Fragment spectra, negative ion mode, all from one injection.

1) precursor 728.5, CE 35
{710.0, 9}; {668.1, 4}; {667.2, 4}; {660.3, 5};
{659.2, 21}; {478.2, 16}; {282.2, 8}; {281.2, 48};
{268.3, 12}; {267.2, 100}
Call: Tentative composition C40H75NO8P-. This spectrum alone may not be enough to confirm it. Retention 61.3 min.

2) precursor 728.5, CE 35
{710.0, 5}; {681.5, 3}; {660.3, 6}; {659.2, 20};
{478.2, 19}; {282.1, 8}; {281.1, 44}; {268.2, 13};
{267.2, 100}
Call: Tentative composition C40H75NO8P-. This spectrum alone may not be enough to confirm it. Retention 62.3 min.

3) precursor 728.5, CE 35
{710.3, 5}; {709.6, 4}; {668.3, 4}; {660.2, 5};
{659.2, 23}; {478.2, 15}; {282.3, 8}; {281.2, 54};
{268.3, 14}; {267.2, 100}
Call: Tentative composition C40H75NO8P-. This spectrum alone may not be enough to confirm it. Retention 61.5 min.

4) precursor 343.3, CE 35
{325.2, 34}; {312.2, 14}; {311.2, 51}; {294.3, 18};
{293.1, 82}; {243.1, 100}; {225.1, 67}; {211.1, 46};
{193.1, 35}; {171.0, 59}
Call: Tentative composition C19H35O5-. This spectrum alone may not be enough to confirm it. Retention 60.0 min.

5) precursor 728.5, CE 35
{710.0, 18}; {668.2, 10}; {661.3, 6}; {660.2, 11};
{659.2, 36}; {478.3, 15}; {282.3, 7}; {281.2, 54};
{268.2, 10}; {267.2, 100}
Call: Tentative composition C40H75NO8P-. This spectrum alone may not be enough to confirm it. Retention 59.8 min.

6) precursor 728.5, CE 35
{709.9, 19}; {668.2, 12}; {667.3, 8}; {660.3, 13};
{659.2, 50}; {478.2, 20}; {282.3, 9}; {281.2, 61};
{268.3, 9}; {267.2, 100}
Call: Tentative composition C40H75NO8P-. This spectrum alone may not be enough to confirm it. Retention 59.1 min.

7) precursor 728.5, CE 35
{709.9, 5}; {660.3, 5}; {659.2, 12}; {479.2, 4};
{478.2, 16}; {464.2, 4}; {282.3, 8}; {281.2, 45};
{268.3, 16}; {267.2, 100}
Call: Tentative composition C40H75NO8P-. This spectrum alone may not be enough to confirm it. Retention 64.3 min.

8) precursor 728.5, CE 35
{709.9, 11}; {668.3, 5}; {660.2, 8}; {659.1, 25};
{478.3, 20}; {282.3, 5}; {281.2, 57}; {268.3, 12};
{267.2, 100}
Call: Tentative composition C40H75NO8P-. This spectrum alone may not be enough to confirm it. Retention 62.2 min.

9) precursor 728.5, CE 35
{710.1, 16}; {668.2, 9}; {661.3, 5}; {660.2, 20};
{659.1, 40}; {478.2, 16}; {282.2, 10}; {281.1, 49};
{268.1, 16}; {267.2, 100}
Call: Tentative composition C40H75NO8P-. This spectrum alone may not be enough to confirm it. Retention 59.7 min.

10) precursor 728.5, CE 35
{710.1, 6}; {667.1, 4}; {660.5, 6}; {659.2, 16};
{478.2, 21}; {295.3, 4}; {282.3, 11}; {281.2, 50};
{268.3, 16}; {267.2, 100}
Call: Tentative composition C40H75NO8P-. This spectrum alone may not be enough to confirm it. Retention 62.9 min.

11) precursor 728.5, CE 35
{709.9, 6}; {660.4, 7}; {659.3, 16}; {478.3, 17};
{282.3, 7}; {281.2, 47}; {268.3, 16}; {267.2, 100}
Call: Tentative composition C40H75NO8P-. This spectrum alone may not be enough to confirm it. Retention 64.0 min.

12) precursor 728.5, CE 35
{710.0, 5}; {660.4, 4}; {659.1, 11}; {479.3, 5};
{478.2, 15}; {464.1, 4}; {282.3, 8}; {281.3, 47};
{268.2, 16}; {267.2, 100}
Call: Tentative composition C40H75NO8P-. This spectrum alone may not be enough to confirm it. Retention 64.6 min.

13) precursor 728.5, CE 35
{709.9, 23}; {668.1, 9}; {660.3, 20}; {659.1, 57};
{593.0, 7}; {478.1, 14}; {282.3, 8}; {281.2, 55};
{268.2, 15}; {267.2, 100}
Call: Tentative composition C40H75NO8P-. This spectrum alone may not be enough to confirm it. Retention 59.4 min.

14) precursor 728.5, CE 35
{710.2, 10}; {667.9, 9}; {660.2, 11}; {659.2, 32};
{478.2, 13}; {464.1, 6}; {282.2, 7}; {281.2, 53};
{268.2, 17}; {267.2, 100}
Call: Tentative composition C40H75NO8P-. This spectrum alone may not be enough to confirm it. Retention 60.2 min.

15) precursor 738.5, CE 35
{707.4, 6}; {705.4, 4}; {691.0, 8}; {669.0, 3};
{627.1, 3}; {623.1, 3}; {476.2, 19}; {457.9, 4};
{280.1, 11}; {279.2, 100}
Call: Tentative composition C41H73NO8P-. This spectrum alone may not be enough to confirm it. Retention 59.0 min.

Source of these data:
MS platform: Thermo Scientific LTQ FT
Accession: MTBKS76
